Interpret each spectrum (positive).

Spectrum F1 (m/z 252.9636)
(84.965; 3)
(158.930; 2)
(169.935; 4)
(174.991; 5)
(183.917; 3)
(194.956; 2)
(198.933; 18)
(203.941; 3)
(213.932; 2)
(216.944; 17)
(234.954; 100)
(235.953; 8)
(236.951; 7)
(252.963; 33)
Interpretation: Reads as inorganic or metal-containing ion. Estimated probability 0.80. Eluted at 2 s.

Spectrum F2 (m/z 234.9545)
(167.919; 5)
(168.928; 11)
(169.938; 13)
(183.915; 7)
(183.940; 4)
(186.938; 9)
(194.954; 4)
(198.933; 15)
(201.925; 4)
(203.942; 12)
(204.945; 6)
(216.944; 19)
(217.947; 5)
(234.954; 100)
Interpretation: Reads as inorganic or metal-containing ion. Estimated probability 0.80. Eluted at 3 s.

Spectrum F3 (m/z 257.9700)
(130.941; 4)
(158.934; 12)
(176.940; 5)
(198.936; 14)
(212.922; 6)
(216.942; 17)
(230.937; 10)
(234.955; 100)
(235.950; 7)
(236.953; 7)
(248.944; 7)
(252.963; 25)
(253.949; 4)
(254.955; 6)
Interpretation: Reads as inorganic or metal-containing ion. Estimated probability 0.80. Eluted at 4 s.

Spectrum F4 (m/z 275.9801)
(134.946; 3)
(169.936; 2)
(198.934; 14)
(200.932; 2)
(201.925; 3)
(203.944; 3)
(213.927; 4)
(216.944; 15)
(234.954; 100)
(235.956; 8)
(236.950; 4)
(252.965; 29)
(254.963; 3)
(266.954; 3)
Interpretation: Reads as inorganic or metal-containing ion. Estimated probability 0.80. Eluted at 7 s.

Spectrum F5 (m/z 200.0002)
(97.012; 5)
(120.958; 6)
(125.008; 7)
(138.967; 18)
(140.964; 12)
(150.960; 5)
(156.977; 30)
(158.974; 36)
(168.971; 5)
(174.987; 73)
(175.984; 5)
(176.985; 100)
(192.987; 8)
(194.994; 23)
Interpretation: Reads as inorganic or metal-containing ion. Estimated probability 0.80. Eluted at 7 s.

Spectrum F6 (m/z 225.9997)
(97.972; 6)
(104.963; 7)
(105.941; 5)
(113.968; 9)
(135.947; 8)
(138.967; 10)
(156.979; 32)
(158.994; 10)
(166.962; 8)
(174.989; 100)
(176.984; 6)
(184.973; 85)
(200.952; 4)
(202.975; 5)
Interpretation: Reads as inorganic or metal-containing ion. Estimated probability 0.80. Eluted at 11 s.

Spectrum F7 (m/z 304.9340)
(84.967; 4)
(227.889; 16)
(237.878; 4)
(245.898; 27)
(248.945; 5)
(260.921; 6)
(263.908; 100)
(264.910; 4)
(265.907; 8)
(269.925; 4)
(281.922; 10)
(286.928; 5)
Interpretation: Reads as inorganic or metal-containing ion. Estimated probability 0.80. Eluted at 11 s.

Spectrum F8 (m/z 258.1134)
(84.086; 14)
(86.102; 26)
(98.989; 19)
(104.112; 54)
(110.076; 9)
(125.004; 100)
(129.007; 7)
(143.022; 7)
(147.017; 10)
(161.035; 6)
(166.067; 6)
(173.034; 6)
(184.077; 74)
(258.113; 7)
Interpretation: Composition C8H21NO6P+; not identified further. A better scan would help confirm this. Much of the strong signal is not assigned to this ion. Eluted at 16 s.

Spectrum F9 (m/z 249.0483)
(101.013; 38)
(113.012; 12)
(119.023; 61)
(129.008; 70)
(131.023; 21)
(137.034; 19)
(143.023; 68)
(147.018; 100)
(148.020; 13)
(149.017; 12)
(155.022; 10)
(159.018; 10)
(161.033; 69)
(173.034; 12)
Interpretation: Likely calcium adduct ion: CaC11H14N2Cl+. Estimated probability 0.58. Eluted at 21 s.

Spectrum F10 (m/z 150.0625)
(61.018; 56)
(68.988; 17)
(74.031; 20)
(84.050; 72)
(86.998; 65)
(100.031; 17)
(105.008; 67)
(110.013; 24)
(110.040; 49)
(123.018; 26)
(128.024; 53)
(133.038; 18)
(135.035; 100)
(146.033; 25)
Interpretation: Formula: undetermined. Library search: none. Eluted at 24 s.

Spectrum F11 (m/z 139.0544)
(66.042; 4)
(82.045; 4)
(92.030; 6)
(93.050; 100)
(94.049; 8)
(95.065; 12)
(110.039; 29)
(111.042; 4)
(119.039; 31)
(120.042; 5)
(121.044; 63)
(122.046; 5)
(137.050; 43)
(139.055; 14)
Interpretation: Precursor loses H2O to 121.044, CO2 to 95.065, CH2O2 to 93.050. Formula: undetermined. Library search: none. Eluted at 25 s.

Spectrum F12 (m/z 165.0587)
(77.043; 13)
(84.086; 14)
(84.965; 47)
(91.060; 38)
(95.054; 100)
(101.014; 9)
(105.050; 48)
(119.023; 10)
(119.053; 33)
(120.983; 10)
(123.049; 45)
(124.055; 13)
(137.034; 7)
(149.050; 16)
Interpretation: Reads as inorganic or metal-containing ion. A better scan would help confirm this. Estimated probability 0.73. Eluted at 26 s.

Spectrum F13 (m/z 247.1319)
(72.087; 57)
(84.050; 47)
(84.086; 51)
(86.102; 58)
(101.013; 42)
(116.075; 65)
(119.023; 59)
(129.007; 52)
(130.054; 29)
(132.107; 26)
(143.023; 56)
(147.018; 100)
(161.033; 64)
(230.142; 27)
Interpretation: Tentative composition C15H19O3+. This spectrum alone may not be enough to confirm it. Much of the strong signal is not assigned to this ion. Eluted at 26 s.

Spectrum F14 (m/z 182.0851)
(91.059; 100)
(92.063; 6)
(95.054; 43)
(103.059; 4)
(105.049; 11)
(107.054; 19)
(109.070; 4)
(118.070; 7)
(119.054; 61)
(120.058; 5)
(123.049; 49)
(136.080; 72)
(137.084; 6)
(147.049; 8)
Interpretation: Precursor loses CH2O2 to 136.080, C2H5NO2 to 107.054. Ranked ion formulas (unconfirmed): C6H16NO3S+, score 0.89. The first would be C6H15NO3S as [M+H]+. Assuming C6H16NO3S+: assigned ions: 147.049 C6H11O2S+, 136.080 C5H14NOS+, 123.049 C4H11O2S+, 119.054 C5H11OS+, 118.070 C5H12NS+, 107.054 C4H11OS+, 91.059 C4H11S+. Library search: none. Eluted at 29 s.

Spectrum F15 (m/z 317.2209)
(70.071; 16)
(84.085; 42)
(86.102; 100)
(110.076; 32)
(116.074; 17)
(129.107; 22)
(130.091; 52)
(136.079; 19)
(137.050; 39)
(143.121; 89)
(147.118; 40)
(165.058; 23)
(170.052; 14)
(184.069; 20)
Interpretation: Composition C14H29N4O4+; not identified further. A better scan would help confirm this. Much of the strong signal is not assigned to this ion. Eluted at 31 s.

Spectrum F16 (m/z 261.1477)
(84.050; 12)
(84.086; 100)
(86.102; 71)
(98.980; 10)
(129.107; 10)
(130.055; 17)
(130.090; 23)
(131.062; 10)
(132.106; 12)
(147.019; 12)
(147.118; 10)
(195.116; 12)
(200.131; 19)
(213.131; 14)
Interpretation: Tentative composition C11H21N2O5+. A better scan would help confirm this. Much of the strong signal is not assigned to this ion. Eluted at 35 s.

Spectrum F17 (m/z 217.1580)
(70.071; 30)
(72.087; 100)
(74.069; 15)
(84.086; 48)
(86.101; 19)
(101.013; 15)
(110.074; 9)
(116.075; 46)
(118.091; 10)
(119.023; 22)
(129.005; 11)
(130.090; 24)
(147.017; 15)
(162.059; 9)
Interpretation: Formula: undetermined. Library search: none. Eluted at 39 s.

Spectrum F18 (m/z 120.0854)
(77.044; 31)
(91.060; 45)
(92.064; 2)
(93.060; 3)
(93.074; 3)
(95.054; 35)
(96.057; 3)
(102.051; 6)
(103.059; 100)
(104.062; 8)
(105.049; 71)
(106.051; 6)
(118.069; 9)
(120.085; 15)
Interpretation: Tentative composition C5H14NS+. This spectrum alone may not be enough to confirm it. Much of the strong signal is not assigned to this ion. Eluted at 40 s.

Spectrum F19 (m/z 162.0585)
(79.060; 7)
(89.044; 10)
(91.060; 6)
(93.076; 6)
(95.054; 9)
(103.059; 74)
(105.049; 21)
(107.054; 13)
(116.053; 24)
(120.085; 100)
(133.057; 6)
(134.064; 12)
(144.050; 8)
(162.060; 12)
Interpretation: Likely formula C6H11NO2S ([M+H]+, ion C6H12NO2S+). A better scan would help confirm this. Estimated probability 0.80. Eluted at 42 s.
Annotated peaks: 89.044 C4H9S+ (loss of C2H3NO2) | 103.059 C5H11S+ (loss of CHNO2) | 107.054 C4H11OS+ (loss of C2HNO) | 116.053 C5H10NS+ (loss of CH2O2) | 134.064 C5H12NOS+ (loss of CO) | 162.060 C6H12NO2S+ (precursor)

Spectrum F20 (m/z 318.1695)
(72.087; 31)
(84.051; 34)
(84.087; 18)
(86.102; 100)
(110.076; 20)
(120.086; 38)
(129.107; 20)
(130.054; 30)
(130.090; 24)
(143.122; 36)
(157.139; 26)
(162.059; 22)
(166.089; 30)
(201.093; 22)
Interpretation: Tentative composition C13H24N3O6+. A better scan would help confirm this. Much of the strong signal is not assigned to this ion. Eluted at 44 s.

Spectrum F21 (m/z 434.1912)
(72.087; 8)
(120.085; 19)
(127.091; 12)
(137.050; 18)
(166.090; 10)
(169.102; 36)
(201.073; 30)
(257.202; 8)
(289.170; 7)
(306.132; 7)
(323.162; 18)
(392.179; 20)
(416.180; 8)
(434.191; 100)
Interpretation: Likely formula C17H31N5O4S2 ([M+H]+, ion C17H32N5O4S2+). A better scan would help confirm this. Estimated probability 0.81. Eluted at 47 s.
Annotated peaks: 120.085 C5H14NS+ | 166.090 C6H16NO2S+ | 169.102 C13H13+ | 201.073 C13H13S+ | 306.132 C12H24N3O2S2+ | 392.179 C15H30N5O3S2+ (loss of C2H2O) | 416.180 C17H30N5O3S2+ (loss of H2O) | 434.191 C17H32N5O4S2+ (precursor)

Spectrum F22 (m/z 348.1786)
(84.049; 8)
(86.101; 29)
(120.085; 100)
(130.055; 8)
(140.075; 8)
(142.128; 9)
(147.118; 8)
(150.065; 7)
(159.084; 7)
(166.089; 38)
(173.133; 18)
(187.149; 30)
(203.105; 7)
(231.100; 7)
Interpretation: Ranked ion formulas (unconfirmed): C16H31NO3PS+, score 0.20. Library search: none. Eluted at 49 s.

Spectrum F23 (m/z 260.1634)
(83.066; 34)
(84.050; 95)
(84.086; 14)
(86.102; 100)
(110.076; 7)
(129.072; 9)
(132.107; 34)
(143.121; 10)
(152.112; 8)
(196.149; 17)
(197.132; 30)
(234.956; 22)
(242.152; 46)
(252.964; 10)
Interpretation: Tentative composition C11H22N3O4+. A better scan would help confirm this. Much of the strong signal is not assigned to this ion. Eluted at 57 s.

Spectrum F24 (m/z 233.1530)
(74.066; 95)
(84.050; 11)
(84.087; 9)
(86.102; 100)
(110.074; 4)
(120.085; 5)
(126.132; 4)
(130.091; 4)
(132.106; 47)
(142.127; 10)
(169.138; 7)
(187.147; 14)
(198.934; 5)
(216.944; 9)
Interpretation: Composition C10H21N2O4+; not identified further. A better scan would help confirm this. Much of the strong signal is not assigned to this ion. Eluted at 60 s.

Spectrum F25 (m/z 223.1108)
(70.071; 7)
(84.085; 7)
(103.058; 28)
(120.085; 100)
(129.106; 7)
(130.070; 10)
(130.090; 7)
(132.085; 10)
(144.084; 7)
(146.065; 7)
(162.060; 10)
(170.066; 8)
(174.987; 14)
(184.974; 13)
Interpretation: Tentative composition C11H15N2O3+. Much of the strong signal is not assigned to this ion. Eluted at 67 s.

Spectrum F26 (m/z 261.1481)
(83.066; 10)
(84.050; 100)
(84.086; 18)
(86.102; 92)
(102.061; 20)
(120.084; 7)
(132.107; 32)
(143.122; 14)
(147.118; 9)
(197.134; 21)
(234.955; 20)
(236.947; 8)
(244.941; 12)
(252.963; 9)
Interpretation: Tentative composition C11H21N2O5+. A better scan would help confirm this. Much of the strong signal is not assigned to this ion. Eluted at 68 s.

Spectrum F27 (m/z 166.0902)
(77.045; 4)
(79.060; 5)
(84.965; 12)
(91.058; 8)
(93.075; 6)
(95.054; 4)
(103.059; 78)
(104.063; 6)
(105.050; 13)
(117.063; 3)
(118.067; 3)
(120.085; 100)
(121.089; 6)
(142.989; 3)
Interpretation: Precursor loses CH2O2 to 120.085. Ranked ion formulas (unconfirmed): C6H16NO2S+, score 0.58. The first would be C6H15NO2S as [M+H]+. Assuming C6H16NO2S+: assigned ions: 120.085 C5H14NS+, 103.059 C5H11S+, 91.058 C4H11S+. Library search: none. Eluted at 71 s.

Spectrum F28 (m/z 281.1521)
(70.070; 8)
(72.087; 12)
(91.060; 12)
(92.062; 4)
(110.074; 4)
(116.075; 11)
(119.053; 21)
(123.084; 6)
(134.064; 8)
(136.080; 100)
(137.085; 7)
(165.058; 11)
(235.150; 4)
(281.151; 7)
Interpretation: Likely formula C14H20N2O4 ([M+H]+, ion C14H21N2O4+). Much of the strong signal is not assigned to this ion. Eluted at 78 s.

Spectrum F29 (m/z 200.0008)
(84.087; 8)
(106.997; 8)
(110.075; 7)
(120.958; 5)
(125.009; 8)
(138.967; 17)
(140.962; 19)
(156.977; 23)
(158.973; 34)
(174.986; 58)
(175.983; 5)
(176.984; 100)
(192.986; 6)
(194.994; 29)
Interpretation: Reads as inorganic or metal-containing ion. Estimated probability 0.80. Eluted at 79 s.

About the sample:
Source: Mus musculus
Instrument: impact
Sample metadata: time: day 0 post-infection; material: feces; health: Chagas disease (infected); infection phase: pre; latitude and longitude as deposited: 32.84 N, 117.26 W; method: LC-MS C18 positive ESI, maXis Impact; extract: 50% methanol; treatment: Trypanosoma cruzi infection (CL+Luc)
